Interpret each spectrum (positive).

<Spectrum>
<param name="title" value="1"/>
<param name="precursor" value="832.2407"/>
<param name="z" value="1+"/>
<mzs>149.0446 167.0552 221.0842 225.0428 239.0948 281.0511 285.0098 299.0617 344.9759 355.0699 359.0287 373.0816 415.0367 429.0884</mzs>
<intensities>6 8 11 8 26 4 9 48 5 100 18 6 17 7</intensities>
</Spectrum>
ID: Likely siloxane background ion. Retention time: 16.0 min.

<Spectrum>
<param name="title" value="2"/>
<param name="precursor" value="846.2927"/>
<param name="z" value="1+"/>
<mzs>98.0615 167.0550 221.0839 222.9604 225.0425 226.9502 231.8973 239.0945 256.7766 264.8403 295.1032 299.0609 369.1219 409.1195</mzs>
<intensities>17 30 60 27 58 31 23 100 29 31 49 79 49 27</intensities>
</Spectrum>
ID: Likely siloxane background ion. Retention time: 16.1 min.

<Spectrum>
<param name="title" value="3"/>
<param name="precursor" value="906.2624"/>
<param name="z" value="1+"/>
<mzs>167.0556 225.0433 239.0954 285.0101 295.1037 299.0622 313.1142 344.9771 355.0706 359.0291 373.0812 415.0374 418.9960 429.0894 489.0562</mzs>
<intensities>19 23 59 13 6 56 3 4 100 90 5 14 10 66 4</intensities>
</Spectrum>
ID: Likely siloxane background ion. Retention time: 16.1 min.

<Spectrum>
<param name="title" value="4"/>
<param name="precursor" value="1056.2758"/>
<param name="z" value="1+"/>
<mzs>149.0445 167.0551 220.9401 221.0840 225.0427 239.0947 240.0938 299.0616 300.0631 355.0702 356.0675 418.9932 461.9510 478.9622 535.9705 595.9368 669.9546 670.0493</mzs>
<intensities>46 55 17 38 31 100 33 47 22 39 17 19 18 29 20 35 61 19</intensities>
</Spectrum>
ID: Likely siloxane background ion. Retention time: 15.6 min.

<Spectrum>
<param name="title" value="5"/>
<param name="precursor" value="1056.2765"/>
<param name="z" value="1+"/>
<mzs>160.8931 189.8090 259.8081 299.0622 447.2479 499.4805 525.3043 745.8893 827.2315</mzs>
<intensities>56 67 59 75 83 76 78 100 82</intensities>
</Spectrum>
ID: Likely siloxane background ion. This scan alone may not settle the call. Retention time: 15.8 min.

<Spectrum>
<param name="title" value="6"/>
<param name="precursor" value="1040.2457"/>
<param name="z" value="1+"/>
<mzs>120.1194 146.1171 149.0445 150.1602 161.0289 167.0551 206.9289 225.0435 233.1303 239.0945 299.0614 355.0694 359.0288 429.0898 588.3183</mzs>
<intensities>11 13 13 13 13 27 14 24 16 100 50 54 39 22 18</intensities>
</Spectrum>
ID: Likely siloxane background ion. This scan alone may not settle the call. Retention time: 16.1 min.

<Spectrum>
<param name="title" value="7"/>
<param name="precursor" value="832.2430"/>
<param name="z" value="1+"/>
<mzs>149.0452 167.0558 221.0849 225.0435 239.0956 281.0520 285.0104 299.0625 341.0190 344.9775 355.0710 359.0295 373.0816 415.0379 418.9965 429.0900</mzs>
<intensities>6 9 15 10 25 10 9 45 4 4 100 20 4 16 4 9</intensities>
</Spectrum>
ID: Likely siloxane background ion. Retention time: 15.7 min.

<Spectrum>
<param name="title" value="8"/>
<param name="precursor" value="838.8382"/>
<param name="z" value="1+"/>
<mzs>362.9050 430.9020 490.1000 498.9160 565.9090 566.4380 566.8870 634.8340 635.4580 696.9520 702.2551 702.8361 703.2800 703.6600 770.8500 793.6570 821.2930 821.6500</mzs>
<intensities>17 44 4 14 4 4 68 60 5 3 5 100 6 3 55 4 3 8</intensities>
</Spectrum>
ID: Likely salt cluster ion: C12H8O20F6Na11+. This scan alone may not settle the call. Retention time: 15.6 min.

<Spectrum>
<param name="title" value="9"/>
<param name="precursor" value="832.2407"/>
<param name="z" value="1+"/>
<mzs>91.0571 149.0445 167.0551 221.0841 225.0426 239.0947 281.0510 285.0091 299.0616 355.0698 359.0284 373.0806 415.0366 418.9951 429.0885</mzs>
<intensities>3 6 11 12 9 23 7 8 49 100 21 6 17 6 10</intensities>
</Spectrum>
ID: Likely siloxane background ion. Retention time: 15.9 min.

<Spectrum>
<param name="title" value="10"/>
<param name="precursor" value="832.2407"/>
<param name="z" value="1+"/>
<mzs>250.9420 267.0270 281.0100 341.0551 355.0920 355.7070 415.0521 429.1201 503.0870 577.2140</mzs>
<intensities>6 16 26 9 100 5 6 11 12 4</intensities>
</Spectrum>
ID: Likely siloxane background ion. This scan alone may not settle the call. Retention time: 15.8 min.

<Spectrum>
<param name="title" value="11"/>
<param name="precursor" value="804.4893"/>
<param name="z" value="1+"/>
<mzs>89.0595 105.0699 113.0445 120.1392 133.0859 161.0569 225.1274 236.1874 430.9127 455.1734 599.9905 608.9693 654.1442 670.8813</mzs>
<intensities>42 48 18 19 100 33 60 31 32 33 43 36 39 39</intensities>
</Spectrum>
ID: Tentative composition C44H70NO12+. Retention time: 15.9 min.

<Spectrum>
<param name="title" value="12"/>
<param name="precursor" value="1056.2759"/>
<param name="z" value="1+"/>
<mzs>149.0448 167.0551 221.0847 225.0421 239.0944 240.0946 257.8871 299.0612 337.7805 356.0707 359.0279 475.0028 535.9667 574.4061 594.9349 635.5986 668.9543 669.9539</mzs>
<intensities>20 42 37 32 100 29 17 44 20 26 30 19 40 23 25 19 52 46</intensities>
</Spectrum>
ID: Likely siloxane background ion. Retention time: 15.4 min.

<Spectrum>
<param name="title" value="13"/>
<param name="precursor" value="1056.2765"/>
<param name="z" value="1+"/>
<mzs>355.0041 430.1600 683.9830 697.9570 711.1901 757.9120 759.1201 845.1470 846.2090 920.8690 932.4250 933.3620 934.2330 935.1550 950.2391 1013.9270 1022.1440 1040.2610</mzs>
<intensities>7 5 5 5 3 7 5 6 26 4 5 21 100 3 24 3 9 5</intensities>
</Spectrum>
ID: Likely siloxane background ion. This scan alone may not settle the call. Retention time: 15.8 min.

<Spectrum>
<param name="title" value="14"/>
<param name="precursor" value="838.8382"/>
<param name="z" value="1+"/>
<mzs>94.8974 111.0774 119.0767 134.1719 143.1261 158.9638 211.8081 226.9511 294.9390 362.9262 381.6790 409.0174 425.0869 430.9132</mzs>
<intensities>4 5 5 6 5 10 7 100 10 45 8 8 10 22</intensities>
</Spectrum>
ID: Likely salt cluster ion: C12H8O20F6Na11+. Retention time: 15.6 min.

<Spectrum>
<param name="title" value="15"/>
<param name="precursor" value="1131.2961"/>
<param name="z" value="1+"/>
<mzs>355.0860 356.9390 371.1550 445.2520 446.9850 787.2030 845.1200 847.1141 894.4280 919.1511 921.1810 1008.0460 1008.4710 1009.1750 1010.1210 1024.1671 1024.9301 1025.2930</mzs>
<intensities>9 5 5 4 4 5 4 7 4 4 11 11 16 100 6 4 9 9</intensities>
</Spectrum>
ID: Likely siloxane background ion. This scan alone may not settle the call. Retention time: 15.5 min.

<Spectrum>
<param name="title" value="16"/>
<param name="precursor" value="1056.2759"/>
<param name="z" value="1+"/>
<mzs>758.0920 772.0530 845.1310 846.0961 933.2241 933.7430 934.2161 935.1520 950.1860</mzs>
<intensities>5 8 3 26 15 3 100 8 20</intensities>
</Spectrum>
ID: Likely siloxane background ion. This scan alone may not settle the call. Retention time: 15.4 min.

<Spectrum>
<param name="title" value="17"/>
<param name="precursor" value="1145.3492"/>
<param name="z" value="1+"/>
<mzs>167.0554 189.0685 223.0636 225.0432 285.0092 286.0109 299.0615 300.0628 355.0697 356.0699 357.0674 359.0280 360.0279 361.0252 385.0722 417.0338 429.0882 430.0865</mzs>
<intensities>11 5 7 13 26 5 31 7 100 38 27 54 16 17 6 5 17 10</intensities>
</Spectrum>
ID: Likely siloxane background ion. Retention time: 15.7 min.

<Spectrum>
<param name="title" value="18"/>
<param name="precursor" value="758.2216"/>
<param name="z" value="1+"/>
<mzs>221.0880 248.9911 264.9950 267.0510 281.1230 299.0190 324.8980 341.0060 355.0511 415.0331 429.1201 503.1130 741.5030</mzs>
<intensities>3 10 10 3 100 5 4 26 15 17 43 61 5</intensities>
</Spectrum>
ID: Likely siloxane background ion. This scan alone may not settle the call. Retention time: 15.9 min.

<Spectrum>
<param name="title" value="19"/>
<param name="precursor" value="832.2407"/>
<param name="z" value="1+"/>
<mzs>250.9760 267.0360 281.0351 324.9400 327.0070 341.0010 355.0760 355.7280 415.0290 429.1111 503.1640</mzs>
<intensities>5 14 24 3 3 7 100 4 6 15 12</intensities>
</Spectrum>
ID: Likely siloxane background ion. This scan alone may not settle the call. Retention time: 16.0 min.

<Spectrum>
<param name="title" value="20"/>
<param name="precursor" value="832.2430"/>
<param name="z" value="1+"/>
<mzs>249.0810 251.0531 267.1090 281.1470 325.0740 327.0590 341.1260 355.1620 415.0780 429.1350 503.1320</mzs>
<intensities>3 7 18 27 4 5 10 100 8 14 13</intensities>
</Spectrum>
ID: Likely siloxane background ion. This scan alone may not settle the call. Retention time: 15.7 min.

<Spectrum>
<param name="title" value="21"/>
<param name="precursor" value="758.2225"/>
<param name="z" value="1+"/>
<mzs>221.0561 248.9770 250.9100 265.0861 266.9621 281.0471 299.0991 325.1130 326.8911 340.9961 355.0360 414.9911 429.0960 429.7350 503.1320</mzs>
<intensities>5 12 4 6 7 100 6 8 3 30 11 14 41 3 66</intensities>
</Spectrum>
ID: Likely siloxane background ion. This scan alone may not settle the call. Retention time: 15.7 min.

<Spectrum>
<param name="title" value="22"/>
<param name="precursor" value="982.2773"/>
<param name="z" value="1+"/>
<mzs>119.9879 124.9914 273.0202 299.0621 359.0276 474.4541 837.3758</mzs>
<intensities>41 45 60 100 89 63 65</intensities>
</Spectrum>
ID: Likely siloxane background ion. This scan alone may not settle the call. Retention time: 16.0 min.

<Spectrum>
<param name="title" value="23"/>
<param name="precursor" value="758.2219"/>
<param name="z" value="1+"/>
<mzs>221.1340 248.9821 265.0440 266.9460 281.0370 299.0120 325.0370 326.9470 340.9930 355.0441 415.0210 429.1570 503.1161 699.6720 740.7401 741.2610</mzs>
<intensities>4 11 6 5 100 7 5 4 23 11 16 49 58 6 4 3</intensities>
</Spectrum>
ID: Likely siloxane background ion. This scan alone may not settle the call. Retention time: 16.0 min.

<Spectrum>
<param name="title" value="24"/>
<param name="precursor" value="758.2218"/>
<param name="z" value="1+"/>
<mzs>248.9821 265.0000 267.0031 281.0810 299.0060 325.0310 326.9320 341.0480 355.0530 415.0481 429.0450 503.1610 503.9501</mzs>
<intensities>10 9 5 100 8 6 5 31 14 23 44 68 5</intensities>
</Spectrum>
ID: Likely siloxane background ion. This scan alone may not settle the call. Retention time: 15.5 min.

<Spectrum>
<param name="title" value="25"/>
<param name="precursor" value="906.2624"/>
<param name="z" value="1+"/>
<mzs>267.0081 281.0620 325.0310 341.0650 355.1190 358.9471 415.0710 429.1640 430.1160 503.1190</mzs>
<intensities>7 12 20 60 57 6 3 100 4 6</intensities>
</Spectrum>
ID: Likely siloxane background ion. This scan alone may not settle the call. Retention time: 16.1 min.

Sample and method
Source: Komagataella phaffii
Acquired on: Orbitrap ID-X
Sample metadata: method: reverse phase, positive mode, MSn (MS3) on Orbitrap ID-X; material: yeast cells
Dataset: Komagataella phaffii lipids RP IDX
Repository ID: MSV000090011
